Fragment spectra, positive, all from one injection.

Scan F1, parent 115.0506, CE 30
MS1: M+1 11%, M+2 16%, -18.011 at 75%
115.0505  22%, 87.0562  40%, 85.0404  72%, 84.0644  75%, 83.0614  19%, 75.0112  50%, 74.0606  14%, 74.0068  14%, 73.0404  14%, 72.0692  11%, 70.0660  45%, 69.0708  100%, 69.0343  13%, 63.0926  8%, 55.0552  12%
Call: By mass alone: 87.0562 C3H7N2O+, 85.0404 C3H5N2O+, 83.0614 C4H7N2+, 73.0404 C2H5N2O+, 69.0343 C4H5O+. No confident formula. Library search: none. RT 1025 s.

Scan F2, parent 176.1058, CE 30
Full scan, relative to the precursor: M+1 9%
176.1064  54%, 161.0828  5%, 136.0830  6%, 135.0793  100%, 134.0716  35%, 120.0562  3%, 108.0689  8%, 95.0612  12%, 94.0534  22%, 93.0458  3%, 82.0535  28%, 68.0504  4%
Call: By mass alone: 134.0716 C7H8N3+. No confident formula. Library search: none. RT 1027 s.

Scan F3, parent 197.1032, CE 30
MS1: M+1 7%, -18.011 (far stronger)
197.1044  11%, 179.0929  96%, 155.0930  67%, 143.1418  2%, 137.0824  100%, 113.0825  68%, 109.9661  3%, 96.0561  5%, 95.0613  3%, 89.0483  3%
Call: By mass alone: 155.0930 C6H11N4O+, 113.0825 C4H9N4+. No confident formula. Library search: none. RT 1029 s.

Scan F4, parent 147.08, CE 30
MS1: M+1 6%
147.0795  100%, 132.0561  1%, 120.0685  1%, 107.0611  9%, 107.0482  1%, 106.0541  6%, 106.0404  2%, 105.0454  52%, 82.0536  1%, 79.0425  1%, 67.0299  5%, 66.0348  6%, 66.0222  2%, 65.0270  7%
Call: By mass alone: 107.0611 C6H7N2+, 105.0454 C6H5N2+. No confident formula. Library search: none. RT 1029 s.

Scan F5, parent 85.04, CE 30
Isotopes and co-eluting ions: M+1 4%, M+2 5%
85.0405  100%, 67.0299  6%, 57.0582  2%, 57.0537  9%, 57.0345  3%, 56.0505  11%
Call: By mass alone: 67.0299 C3H3N2+, 57.0345 C3H5O+. No confident formula. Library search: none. RT 1025 s.

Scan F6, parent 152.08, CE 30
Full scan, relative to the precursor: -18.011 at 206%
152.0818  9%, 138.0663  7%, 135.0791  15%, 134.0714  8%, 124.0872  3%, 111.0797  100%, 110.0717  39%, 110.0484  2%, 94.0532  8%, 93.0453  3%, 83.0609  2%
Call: By mass alone: 138.0663 C6H8N3O+, 134.0714 C7H8N3+. No confident formula. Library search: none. RT 1025 s.

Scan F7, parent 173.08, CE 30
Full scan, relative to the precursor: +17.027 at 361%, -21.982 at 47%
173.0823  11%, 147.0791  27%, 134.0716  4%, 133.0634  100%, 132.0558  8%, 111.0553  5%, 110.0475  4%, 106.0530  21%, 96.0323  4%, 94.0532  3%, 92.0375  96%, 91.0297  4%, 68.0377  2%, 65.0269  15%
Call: By mass alone: 111.0553 C5H7N2O+. No confident formula. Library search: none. RT 1028 s.

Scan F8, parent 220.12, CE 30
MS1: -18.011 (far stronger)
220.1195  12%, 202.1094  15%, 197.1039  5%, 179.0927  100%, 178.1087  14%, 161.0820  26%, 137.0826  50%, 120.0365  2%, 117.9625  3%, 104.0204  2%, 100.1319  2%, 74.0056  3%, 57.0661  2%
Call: No confident formula. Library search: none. RT 1029 s.

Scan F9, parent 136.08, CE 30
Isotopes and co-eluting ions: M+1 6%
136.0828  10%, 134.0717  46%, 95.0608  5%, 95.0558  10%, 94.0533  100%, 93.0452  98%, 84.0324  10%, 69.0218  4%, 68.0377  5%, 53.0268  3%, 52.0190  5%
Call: No confident formula. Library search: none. RT 1030 s.

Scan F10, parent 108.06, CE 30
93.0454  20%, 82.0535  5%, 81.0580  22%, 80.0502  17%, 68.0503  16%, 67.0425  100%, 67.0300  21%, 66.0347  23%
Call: No confident formula. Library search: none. RT 1025 s.

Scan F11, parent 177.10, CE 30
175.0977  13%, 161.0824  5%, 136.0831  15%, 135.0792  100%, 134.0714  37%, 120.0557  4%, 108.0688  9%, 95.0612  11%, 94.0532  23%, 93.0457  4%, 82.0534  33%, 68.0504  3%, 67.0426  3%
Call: By mass alone: 134.0714 C7H8N3+, 95.0612 C5H7N2+. No confident formula. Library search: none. The spectrum may be mixed. RT 1031 s.

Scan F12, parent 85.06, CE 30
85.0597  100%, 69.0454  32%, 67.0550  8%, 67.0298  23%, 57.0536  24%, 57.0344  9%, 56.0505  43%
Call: No confident formula. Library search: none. The spectrum may be mixed. RT 1026 s.

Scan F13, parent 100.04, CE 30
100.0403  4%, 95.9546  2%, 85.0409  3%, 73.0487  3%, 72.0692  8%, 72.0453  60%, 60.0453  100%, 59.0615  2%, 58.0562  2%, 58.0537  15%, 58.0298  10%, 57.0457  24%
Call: By mass alone: 72.0453 C3H6NO+, 60.0453 C2H6NO+, 58.0298 C2H4NO+. No confident formula. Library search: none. The spectrum may be mixed. RT 1025 s.

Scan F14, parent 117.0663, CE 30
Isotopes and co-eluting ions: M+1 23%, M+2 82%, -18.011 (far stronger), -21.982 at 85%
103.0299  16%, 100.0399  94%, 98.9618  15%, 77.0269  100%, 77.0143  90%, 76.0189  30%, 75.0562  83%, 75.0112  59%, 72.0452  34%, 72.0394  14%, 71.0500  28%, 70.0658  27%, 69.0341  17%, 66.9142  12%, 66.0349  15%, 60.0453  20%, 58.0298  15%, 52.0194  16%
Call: By mass alone: 100.0399 C4H6NO2+, 75.0562 C2H7N2O+, 72.0452 C3H6NO+, 71.0500 C4H7O+, 70.0658 C4H8N+. Possible markers: 70.0658 (proline immonium). No confident formula. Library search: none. RT 1025 s.

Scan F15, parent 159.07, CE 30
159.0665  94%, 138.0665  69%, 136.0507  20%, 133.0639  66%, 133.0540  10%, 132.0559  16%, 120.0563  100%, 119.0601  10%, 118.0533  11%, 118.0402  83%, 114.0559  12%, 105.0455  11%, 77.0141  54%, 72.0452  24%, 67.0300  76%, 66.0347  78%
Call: By mass alone: 67.0300 C3H3N2+, 66.0347 C4H4N+. No confident formula. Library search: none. RT 1028 s.

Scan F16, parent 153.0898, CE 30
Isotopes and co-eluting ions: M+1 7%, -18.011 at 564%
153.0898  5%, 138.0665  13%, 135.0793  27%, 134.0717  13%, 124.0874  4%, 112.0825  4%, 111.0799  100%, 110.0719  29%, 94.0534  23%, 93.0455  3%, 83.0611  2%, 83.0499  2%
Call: By mass alone: 138.0665 C6H8N3O+. No confident formula. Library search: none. RT 1027 s.

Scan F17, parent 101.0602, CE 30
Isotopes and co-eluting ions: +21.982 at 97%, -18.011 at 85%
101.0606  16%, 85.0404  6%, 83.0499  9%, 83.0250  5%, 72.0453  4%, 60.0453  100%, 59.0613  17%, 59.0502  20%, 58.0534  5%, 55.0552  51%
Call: By mass alone: 83.0499 C5H7O+, 60.0453 C2H6NO+, 59.0613 C2H7N2+, 59.0502 C3H7O+, 55.0552 C4H7+. No confident formula. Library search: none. RT 1030 s.

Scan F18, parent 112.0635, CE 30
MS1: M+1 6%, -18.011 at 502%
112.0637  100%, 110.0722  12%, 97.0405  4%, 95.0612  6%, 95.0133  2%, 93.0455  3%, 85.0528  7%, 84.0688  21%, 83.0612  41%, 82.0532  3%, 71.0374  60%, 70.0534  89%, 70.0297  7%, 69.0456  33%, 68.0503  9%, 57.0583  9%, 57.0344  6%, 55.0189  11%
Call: By mass alone: 83.0612 C4H7N2+, 70.0297 C3H4NO+, 69.0456 C3H5N2+, 68.0503 C4H6N+, 55.0189 C3H3O+. No confident formula. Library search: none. RT 1033 s.

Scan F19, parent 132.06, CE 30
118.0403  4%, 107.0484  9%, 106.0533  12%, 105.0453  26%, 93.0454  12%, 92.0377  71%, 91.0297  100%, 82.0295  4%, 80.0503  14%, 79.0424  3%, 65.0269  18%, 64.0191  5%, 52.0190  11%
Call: No confident formula. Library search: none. RT 1030 s.

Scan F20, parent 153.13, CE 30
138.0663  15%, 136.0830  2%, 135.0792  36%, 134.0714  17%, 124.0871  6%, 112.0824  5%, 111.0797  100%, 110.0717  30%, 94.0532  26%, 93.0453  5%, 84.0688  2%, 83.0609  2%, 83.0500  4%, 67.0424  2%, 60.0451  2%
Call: No confident formula. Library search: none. The spectrum may be mixed. RT 1028 s.

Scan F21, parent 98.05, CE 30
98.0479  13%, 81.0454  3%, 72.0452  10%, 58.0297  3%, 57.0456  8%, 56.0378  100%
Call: By mass alone: 57.0456 C2H5N2+. No confident formula. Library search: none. RT 1028 s.

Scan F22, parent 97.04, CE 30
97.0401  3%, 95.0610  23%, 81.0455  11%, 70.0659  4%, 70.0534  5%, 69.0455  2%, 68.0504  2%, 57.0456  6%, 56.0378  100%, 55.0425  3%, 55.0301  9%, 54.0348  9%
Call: By mass alone: 81.0455 C4H5N2+, 57.0456 C2H5N2+, 55.0301 C2H3N2+, 54.0348 C3H4N+. No confident formula. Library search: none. The spectrum may be mixed. RT 1026 s.

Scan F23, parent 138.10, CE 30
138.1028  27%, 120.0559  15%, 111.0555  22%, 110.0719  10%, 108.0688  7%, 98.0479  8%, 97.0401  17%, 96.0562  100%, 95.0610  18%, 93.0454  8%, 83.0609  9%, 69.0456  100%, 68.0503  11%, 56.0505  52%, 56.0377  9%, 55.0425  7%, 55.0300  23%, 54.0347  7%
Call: By mass alone: 56.0505 C3H6N+. No confident formula. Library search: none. The spectrum may be mixed. RT 1026 s.

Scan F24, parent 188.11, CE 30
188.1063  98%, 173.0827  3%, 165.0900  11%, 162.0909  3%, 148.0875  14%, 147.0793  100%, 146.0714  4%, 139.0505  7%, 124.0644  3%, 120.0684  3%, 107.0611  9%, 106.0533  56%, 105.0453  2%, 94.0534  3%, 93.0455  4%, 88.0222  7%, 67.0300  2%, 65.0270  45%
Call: No confident formula. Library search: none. RT 1029 s.

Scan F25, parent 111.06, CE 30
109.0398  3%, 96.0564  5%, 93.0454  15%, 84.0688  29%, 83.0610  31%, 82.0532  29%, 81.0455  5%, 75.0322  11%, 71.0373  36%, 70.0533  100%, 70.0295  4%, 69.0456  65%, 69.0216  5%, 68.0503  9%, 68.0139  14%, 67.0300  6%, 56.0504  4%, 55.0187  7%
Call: No confident formula. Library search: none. RT 1024 s.

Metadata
Source: Zea mays
Acquired on: Thermo Q Exactive Orbitrap
Study design: Maize plants were grown under different temperature regimes (normal, hot day, hot day and hot night). Developing kernels were sampled at several days after pollination.
Sample: treatment: control temperature (normal day / normal night); material: Maize kernel; method: positive mode; time: 16 days after pollination; chromatography: Reversed phase; ACE Excel 2 C18-PFP (100 x 2.1mm, 2um)
Data set: 2014 Biotron Experiment Metabolites
